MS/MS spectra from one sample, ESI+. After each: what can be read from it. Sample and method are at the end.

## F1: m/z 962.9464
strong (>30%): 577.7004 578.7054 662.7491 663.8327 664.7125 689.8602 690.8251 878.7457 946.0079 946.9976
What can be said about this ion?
Tentative composition C62H124NO5+. A better scan would help confirm this. Observed at 75.2 min.

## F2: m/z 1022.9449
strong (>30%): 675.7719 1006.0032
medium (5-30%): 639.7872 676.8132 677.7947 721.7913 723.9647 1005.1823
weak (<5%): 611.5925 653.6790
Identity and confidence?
Tentative composition C67H124NO5+. Observed at 74.0 min.

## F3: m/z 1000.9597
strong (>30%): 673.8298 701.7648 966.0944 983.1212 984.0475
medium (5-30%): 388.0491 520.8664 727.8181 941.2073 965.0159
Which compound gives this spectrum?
Tentative composition C65H126NO5+. A better scan would help confirm this. Observed at 74.6 min.

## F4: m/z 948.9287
strong (>30%): 649.7615 675.7743 [C48H99+]
medium (5-30%): 577.6202 621.7944 647.7723 931.2717 932.0424
weak (<5%): 563.6234 593.6720
Identity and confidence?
Tentative composition C61H122NO5+. Observed at 74.7 min.

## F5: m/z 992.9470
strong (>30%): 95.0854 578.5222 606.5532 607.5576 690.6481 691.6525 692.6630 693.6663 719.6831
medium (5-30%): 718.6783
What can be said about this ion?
Tentative composition C63H124NO6+. What was isolated is the M+2 isotope of that ion. Observed at 74.3 min.

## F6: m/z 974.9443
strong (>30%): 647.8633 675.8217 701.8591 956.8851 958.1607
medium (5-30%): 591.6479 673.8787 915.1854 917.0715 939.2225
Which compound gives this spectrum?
Tentative composition C63H124NO5+. A better scan would help confirm this. Observed at 74.6 min.

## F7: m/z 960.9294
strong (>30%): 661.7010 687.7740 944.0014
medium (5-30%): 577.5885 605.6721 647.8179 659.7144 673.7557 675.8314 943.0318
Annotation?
Tentative composition C62H122NO5+. Observed at 74.4 min.

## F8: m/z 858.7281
strong (>30%): 183.9637 [C2H3NO7P+]
medium (5-30%): 840.9144
weak (<5%): 184.8650 798.7681 799.6732 841.8156
What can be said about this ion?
A weak lead: PC O-42:1, C50H100NO7P, [M+H]+. A better scan would help confirm this. Observed at 75.2 min.

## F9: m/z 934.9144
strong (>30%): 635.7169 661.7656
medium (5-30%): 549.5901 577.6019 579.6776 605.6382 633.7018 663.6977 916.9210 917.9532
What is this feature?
Tentative composition C60H120NO5+. A better scan would help confirm this. Observed at 74.5 min.

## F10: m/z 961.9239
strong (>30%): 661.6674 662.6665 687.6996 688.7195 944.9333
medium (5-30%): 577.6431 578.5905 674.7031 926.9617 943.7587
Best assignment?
Tentative composition C61H121N2O5+. This ion alone may not settle the call. Observed at 74.3 min.

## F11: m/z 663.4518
strong (>30%): 495.2662 [C30H40O4P+] 551.3288 [C34H48O4P+] 607.3914 [C38H56O4P+]
medium (5-30%): 439.2036 [C26H32O4P+] 663.4557 [precursor]
Annotation?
Tentatively Tris(2,4-di-tert-butylphenyl)phosphate, CC(C)(C)c1ccc(OP(=O)(Oc2ccc(C(C)(C)C)cc2C(C)(C)C)Oc2ccc(C(C)(C)C)cc2C(C)(C)C)c(C(C)(C)C)c1 (C42H63O4P, [M+H]+). Observed at 75.0 min.
Ranked candidates for C42H63O4P [M+H]+: 0.54 Tris(2,4-di-tert-butylphenyl)phosphate, CC(C)(C)c1ccc(OP(=O)(Oc2ccc(C(C)(C)C)cc2C(C)(C)C)Oc2ccc(C(C)(C)C)cc2C(C)(C)C)c(C(C)(C)C)c1; 0.04 tris(3,5-ditert-butylphenyl) phosphate, CC(C)(C)c1cc(OP(=O)(Oc2cc(C(C)(C)C)cc(C(C)(C)C)c2)Oc2cc(C(C)(C)C)cc(C(C)(C)C)c2)cc(C(C)(C)C)c1; 0.42 none of these

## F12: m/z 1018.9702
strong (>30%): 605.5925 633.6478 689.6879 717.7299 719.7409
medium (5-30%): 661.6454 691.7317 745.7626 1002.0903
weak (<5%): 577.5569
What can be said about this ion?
Tentative composition C65H128NO6+. A better scan would help confirm this. Observed at 74.9 min.

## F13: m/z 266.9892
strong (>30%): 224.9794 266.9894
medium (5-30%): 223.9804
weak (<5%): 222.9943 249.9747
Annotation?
Reads as inorganic or metal-containing ion. Observed at 75.0 min.

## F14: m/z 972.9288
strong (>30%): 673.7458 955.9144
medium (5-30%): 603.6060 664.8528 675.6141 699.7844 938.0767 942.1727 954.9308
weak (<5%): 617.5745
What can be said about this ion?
Tentative composition C63H122NO5+. Observed at 74.1 min.

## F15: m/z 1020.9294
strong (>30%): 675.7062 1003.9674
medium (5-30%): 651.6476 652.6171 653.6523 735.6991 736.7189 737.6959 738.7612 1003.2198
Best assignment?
Tentative composition C67H122NO5+. A better scan would help confirm this. Observed at 73.9 min.

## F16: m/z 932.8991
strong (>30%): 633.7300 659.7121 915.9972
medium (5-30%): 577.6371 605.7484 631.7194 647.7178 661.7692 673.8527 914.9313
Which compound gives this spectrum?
Tentative composition C60H118NO5+. Observed at 73.9 min.

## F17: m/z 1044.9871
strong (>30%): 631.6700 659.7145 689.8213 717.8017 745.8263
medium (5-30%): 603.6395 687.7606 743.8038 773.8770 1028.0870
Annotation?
Tentative composition C67H130NO6+. Observed at 75.0 min.

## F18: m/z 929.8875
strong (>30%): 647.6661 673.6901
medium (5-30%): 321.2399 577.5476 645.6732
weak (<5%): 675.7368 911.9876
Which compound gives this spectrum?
Tentative composition C61H117O5+. A better scan would help confirm this. Observed at 74.3 min.

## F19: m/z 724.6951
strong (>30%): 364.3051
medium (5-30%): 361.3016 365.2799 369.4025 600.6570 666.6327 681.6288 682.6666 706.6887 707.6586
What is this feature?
Tentative composition C49H90NO2+. A better scan would help confirm this. Much of the strong signal is not assigned to this ion. Observed at 75.1 min.

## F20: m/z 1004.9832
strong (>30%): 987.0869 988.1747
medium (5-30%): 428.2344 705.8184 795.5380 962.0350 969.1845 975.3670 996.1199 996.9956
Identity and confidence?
Tentative composition C65H128NO5+. What was isolated is the M+2 isotope of that ion. Observed at 75.3 min.

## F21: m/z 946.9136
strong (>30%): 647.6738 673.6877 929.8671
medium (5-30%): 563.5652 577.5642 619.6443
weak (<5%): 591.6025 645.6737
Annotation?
Tentative composition C61H120NO5+. A better scan would help confirm this. Observed at 74.0 min.

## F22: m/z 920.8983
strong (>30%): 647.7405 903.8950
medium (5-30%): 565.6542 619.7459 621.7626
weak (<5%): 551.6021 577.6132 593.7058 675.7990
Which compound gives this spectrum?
Tentative composition C59H118NO5+. Observed at 74.1 min.

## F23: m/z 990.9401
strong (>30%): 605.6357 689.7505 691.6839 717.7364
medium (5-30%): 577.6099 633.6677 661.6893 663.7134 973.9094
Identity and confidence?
Tentative composition C63H124NO6+. Observed at 74.2 min.

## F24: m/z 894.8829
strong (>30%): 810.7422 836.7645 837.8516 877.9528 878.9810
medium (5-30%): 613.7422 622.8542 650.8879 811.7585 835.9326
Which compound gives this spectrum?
Tentative composition C57H116NO5+. Much of the strong signal is not assigned to this ion. Observed at 74.4 min.

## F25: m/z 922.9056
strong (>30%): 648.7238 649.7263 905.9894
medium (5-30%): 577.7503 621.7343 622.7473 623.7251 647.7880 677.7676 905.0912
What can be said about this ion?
Tentative composition C59H118NO5+. What was isolated is the M+2 isotope of that ion. Observed at 74.2 min.

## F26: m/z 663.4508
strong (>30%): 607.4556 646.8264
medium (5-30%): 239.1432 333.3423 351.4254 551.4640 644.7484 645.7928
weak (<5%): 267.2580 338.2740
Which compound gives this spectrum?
The ion is C42H64O4P+. A better scan would help confirm this. Observed at 73.8 min.

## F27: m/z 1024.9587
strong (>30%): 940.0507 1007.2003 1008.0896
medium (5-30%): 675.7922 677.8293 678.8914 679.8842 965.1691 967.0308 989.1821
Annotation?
Tentative composition C67H126NO5+. A better scan would help confirm this. Much of the strong signal is not assigned to this ion. Observed at 74.5 min.

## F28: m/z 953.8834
strong (>30%): 953.8866 [precursor]
weak (<5%): 95.0855 [C7H11+] 97.1011 [C7H13+] 109.1011 [C8H13+] 111.1169 [C8H15+] 649.6498 [C43H85O3+] 650.6531 671.6321 675.6660 697.6473 [C45H86NaO3+]
Which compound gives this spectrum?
Tentative composition C61H118NaO5+. Observed at 74.8 min.

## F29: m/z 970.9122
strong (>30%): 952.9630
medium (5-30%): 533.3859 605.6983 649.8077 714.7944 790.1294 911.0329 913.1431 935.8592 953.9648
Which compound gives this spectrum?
Tentative composition C63H120NO5+. A better scan would help confirm this. Observed at 74.1 min.

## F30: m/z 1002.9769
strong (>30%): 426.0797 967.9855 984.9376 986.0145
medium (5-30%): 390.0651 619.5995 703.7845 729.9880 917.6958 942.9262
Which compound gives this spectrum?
Tentative composition C65H128NO5+. A better scan would help confirm this. Observed at 75.3 min.

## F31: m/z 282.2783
strong (>30%): 247.2426 [C18H31+] 265.2531 [C18H33O+] 282.2796 [precursor]
medium (5-30%): 95.0855 [C7H11+] 97.1011 [C7H13+] 111.1169 [C8H15+] 114.0915 [C6H12NO+] 128.1072 [C7H14NO+] 135.1171 [C10H15+] 149.1328 [C11H17+]
Identity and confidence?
A weak lead: FA 18:1 amide, C18H35NO, [M+H]+. Observed at 75.4 min.

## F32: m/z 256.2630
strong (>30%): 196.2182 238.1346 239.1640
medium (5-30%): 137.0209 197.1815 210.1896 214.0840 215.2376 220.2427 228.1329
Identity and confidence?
Tentative composition C16H34NO+. Much of the strong signal is not assigned to this ion. Observed at 75.6 min.

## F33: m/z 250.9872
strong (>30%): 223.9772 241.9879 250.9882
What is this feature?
Reads as inorganic or metal-containing ion. Observed at 75.3 min.

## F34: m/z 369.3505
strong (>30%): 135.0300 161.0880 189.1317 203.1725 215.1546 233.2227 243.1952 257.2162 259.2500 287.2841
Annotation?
The ion is C27H45+. A better scan would help confirm this. Much of the strong signal is not assigned to this ion. Observed at 74.2 min.

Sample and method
Sample origin: Homo sapiens
Instrument: LTQ Orbitrap Velos
Preparation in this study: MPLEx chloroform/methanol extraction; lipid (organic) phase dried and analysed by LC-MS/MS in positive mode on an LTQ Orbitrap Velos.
Material: Calu-3 2B4 cells
Time: 12 hours
Method: lipidomics, positive mode
Treatment: MERS-CoV delta16 mutant infection
Study: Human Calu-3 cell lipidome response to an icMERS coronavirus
